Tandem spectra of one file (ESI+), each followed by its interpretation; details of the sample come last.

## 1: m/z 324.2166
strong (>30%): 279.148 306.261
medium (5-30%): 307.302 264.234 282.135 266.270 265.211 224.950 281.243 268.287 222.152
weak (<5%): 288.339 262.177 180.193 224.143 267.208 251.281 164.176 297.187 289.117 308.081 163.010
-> Best ion formula, uncertain: C18H30NO4+. Retention 61.0 min.

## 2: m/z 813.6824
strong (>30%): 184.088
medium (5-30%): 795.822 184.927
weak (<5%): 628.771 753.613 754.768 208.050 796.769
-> Best ion formula, uncertain: C47H94N2O6P+. Confidence 0.57. Retention 61.0 min.

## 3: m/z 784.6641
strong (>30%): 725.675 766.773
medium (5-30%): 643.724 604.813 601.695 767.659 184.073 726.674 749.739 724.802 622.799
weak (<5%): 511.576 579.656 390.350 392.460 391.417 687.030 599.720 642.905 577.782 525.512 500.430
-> Composition C46H90NO8+; not identified further. A better scan would help confirm this. Much of the strong signal is not assigned to this ion. Retention 61.1 min.

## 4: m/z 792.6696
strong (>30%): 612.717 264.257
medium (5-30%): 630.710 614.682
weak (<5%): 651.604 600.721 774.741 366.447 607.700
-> Composition C48H90NO7+; not identified further. A better scan would help confirm this. Much of the strong signal is not assigned to this ion. Retention 61.1 min.

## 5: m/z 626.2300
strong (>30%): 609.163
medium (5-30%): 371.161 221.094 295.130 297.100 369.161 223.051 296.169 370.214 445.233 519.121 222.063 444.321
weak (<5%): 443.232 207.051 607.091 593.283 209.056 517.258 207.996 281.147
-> Likely siloxane background ion. A better scan would help confirm this. Confidence 0.93. Retention 61.4 min.

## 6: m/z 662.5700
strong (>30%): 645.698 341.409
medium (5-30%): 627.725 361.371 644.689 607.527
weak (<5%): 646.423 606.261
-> Best ion formula, uncertain: C41H76NO5+. A better scan would help confirm this. Much of the strong signal is not assigned to this ion. Retention 61.5 min.

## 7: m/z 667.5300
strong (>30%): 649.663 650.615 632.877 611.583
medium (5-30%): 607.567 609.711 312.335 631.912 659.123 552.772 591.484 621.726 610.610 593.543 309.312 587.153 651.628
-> Best ion formula, uncertain: C41H72NaO5+. A better scan would help confirm this. Retention 61.6 min.

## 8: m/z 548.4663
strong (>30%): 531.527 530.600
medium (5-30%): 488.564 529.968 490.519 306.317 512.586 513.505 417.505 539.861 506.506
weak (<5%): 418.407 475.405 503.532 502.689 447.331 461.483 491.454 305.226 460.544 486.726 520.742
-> Best ion formula, uncertain: C34H62NO4+. A better scan would help confirm this. Retention 61.6 min.

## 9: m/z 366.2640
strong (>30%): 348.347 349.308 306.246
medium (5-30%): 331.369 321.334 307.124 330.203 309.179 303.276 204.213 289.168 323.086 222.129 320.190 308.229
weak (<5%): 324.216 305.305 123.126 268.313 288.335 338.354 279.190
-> Best ion formula, uncertain: C21H36NO4+. Much of the strong signal is not assigned to this ion. Retention 61.7 min.

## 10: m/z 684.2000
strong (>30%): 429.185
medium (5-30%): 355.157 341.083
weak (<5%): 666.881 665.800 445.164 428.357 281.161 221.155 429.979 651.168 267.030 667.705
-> Likely siloxane background ion. A better scan would help confirm this. Confidence 0.93. Retention 61.7 min.

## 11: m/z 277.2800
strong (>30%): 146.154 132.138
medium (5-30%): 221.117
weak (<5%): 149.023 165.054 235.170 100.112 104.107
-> No confident formula. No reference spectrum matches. Retention 61.7 min.

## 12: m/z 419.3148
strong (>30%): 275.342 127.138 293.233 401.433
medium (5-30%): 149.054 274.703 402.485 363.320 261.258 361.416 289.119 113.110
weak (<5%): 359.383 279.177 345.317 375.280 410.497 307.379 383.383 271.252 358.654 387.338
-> Best ion formula, uncertain: C26H43O4+. Much of the strong signal is not assigned to this ion. Retention 61.8 min.

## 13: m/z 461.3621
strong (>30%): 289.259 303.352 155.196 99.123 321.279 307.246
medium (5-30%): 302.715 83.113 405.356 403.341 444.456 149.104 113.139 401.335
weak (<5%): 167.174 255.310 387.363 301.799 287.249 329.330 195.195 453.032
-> Composition C29H49O4+; not identified further. A better scan would help confirm this. Much of the strong signal is not assigned to this ion. Retention 61.9 min.

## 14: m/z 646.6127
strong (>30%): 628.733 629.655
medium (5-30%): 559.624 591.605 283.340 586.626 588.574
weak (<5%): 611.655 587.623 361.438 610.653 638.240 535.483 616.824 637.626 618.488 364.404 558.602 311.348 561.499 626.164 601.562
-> Best ion formula, uncertain: C42H80NO3+. A better scan would help confirm this. Much of the strong signal is not assigned to this ion. Retention 62.0 min.

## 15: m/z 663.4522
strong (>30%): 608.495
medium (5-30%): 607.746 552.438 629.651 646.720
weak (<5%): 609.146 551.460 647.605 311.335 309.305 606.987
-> Composition C42H64O4P+; not identified further. A better scan would help confirm this. Much of the strong signal is not assigned to this ion. Retention 62.0 min.

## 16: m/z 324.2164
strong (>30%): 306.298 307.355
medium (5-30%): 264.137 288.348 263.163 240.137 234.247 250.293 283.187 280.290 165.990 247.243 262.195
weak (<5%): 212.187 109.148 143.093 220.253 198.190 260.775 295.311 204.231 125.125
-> Best ion formula, uncertain: C18H30NO4+. Retention 62.1 min.

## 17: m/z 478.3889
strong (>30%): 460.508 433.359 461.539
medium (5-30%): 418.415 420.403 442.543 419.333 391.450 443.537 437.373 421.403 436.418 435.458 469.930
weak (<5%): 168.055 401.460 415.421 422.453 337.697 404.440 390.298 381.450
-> Best ion formula, uncertain: C29H52NO4+. Retention 62.2 min.

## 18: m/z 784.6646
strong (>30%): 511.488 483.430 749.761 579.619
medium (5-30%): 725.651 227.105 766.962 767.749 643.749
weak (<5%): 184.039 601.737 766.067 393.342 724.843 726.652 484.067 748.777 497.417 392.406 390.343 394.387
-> Best ion formula, uncertain: C46H90NO8+. A better scan would help confirm this. Retention 62.2 min.

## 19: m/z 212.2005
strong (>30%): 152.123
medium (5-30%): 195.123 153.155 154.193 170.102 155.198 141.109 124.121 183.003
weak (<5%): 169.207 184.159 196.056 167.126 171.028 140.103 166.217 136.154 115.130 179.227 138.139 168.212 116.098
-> Best ion formula, uncertain: C13H26NO+. Much of the strong signal is not assigned to this ion. Retention 62.2 min.

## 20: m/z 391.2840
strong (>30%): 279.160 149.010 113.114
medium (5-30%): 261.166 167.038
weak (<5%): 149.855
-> Ion C24H39O4+, likely [M+H]+ of C24H38O4; structure open. Much of the strong signal is not assigned to this ion. Retention 62.3 min.

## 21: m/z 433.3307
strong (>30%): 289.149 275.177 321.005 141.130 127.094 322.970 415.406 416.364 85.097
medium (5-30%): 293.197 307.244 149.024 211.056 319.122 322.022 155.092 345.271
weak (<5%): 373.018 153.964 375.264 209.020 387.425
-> Best ion formula, uncertain: C27H45O4+. Much of the strong signal is not assigned to this ion. Retention 62.3 min.

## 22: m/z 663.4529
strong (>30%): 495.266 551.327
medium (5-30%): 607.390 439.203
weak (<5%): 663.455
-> Likely Tris(2,4-di-tert-butylphenyl)phosphate, CC(C)(C)c1ccc(OP(=O)(Oc2ccc(C(C)(C)C)cc2C(C)(C)C)Oc2ccc(C(C)(C)C)cc2C(C)(C)C)c(C(C)(C)C)c1 (C42H63O4P, [M+H]+). Confidence 0.80. Retention 62.5 min.
Chance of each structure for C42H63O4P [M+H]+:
  Tris(2,4-di-tert-butylphenyl)phosphate, CC(C)(C)c1ccc(OP(=O)(Oc2ccc(C(C)(C)C)cc2C(C)(C)C)Oc2ccc(C(C)(C)C)cc2C(C)(C)C)c(C(C)(C)C)c1, p=80%
  tris(3,5-ditert-butylphenyl) phosphate, CC(C)(C)c1cc(OP(=O)(Oc2cc(C(C)(C)C)cc(C(C)(C)C)c2)Oc2cc(C(C)(C)C)cc(C(C)(C)C)c2)cc(C(C)(C)C)c1, p=4%
  not listed, p=16%
Peaks:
  663.455 C42H64O4P+ precursor
  607.390 C38H56O4P+ loss of C4H8
  551.327 C34H48O4P+
  495.266 C30H40O4P+
  439.203 C26H32O4P+

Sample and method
Source: Mus musculus; MERS coronavirus
Acquired on: LTQ Orbitrap Velos
Sample metadata: material: lung; dose: 5x10^4 pfu; strain: C57BL/6J-hDPP4; time: day 7; treatment: icMERS-CoV MA1 infection, 5x10^4 pfu; method: lipidomics LC-MS/MS positive mode, LTQ Orbitrap Velos, HSS T3
Project: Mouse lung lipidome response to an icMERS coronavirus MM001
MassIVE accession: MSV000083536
